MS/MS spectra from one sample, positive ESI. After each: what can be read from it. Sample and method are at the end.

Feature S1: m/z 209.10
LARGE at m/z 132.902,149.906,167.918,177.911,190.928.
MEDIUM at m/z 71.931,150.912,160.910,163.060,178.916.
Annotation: Reads as inorganic or metal-containing ion. Estimated probability 0.80. RT = 279 s

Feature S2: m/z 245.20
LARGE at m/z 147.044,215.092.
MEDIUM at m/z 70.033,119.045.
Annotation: Reads as inorganic or metal-containing ion. This scan alone may not settle the call. Estimated probability 0.78. RT = 279 s

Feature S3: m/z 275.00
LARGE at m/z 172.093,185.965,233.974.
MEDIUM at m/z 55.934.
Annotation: Reads as inorganic or metal-containing ion. This scan alone may not settle the call. Estimated probability 0.78. RT = 280 s

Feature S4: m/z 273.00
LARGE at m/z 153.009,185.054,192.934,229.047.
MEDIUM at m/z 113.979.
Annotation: Reads as inorganic or metal-containing ion. This scan alone may not settle the call. Estimated probability 0.78. RT = 280 s

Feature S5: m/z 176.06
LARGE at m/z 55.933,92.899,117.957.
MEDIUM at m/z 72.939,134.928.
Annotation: Reads as inorganic or metal-containing ion. This scan alone may not settle the call. Estimated probability 0.78. RT = 280 s

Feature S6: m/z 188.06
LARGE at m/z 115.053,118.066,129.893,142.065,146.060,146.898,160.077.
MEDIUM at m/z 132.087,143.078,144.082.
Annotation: Reads as inorganic or metal-containing ion. This scan alone may not settle the call. Estimated probability 0.78. RT = 280 s

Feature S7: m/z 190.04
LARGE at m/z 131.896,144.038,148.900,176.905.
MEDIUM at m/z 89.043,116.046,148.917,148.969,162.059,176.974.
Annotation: Reads as inorganic or metal-containing ion. This scan alone may not settle the call. Estimated probability 0.78. RT = 280 s

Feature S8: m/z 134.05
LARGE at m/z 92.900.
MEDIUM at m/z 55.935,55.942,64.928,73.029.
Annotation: Reads as inorganic or metal-containing ion. This scan alone may not settle the call. Estimated probability 0.78. RT = 280 s

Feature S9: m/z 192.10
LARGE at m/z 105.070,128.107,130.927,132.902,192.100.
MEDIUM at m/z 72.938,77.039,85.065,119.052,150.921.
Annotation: Reads as inorganic or metal-containing ion. This scan alone may not settle the call. Estimated probability 0.78. RT = 281 s

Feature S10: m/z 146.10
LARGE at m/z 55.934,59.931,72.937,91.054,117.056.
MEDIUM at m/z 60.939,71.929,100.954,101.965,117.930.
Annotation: Reads as inorganic or metal-containing ion. Estimated probability 0.80. RT = 281 s

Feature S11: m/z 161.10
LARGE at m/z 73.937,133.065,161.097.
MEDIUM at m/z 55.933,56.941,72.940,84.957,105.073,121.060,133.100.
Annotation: Reads as inorganic or metal-containing ion. This scan alone may not settle the call. Estimated probability 0.78. RT = 281 s

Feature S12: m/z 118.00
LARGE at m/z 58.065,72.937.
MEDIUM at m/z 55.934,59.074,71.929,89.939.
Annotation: Reads as inorganic or metal-containing ion. Estimated probability 0.80. RT = 281 s

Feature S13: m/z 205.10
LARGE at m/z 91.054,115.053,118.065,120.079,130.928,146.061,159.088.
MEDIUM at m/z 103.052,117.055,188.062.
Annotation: Small ions: 91.054 C7H7+. Often a marker: 91.054 (benzyl or tropylium); isomers are possible. No confident formula. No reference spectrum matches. RT = 281 s

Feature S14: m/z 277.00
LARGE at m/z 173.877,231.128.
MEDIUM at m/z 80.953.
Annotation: Reads as inorganic or metal-containing ion. This scan alone may not settle the call. Estimated probability 0.78. RT = 281 s

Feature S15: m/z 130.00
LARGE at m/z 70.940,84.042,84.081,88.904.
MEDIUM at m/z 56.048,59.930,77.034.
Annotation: Reads as inorganic or metal-containing ion. This scan alone may not settle the call. Estimated probability 0.78. RT = 282 s

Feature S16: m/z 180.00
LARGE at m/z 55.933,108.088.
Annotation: Reads as inorganic or metal-containing ion. This scan alone may not settle the call. Estimated probability 0.78. RT = 282 s

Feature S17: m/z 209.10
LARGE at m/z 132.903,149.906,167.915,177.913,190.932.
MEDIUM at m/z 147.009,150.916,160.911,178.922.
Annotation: Reads as inorganic or metal-containing ion. Estimated probability 0.80. RT = 282 s

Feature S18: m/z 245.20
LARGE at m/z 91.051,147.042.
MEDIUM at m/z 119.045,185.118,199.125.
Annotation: Reads as inorganic or metal-containing ion. This scan alone may not settle the call. Estimated probability 0.78. RT = 282 s

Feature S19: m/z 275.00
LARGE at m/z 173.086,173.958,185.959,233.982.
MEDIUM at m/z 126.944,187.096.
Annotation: Reads as inorganic or metal-containing ion. This scan alone may not settle the call. Estimated probability 0.78. RT = 282 s

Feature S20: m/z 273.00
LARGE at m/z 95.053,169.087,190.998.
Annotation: Reads as inorganic or metal-containing ion. This scan alone may not settle the call. Estimated probability 0.78. RT = 282 s

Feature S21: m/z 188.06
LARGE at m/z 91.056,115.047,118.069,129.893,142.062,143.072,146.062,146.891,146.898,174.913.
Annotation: Reads as inorganic or metal-containing ion. This scan alone may not settle the call. Estimated probability 0.78. RT = 283 s

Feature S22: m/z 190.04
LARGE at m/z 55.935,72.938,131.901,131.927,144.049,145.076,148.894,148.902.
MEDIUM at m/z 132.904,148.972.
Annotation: Reads as inorganic or metal-containing ion. This scan alone may not settle the call. Estimated probability 0.78. RT = 283 s

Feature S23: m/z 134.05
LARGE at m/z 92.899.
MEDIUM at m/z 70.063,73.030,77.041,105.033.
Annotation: Reads as inorganic or metal-containing ion. This scan alone may not settle the call. Estimated probability 0.78. RT = 283 s

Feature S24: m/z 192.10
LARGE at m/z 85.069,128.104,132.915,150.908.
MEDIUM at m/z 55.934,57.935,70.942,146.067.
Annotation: Reads as inorganic or metal-containing ion. This scan alone may not settle the call. Estimated probability 0.78. RT = 283 s

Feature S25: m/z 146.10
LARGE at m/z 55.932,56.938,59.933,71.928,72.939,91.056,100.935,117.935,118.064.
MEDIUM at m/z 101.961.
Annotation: Reads as inorganic or metal-containing ion. This scan alone may not settle the call. Estimated probability 0.78. RT = 283 s

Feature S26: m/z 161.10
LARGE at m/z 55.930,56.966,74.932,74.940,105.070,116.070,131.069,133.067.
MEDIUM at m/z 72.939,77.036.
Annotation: Reads as inorganic or metal-containing ion. This scan alone may not settle the call. Estimated probability 0.78. RT = 284 s

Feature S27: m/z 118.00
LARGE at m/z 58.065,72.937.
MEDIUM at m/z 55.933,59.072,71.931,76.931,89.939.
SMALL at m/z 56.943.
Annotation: Reads as inorganic or metal-containing ion. Estimated probability 0.80. RT = 284 s

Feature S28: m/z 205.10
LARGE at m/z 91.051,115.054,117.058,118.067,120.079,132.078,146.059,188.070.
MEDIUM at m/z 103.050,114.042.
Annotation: Small ions: 115.054 C9H7+, 103.050 C3H7N2O2+. No confident formula. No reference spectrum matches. RT = 284 s

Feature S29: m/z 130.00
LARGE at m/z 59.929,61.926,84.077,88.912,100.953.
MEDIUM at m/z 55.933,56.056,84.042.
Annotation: Reads as inorganic or metal-containing ion. Estimated probability 0.80. RT = 284 s

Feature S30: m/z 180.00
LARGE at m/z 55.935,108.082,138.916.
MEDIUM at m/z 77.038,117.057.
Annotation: Reads as inorganic or metal-containing ion. This scan alone may not settle the call. Estimated probability 0.78. RT = 284 s

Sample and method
Organism or sample type: Mus musculus
MS platform: ABI Sciex 5600 TripleTOF
Treatment: none (chow diet)
Genotype: Ahr heterozygous (Ahr+/-)
Material: serum
This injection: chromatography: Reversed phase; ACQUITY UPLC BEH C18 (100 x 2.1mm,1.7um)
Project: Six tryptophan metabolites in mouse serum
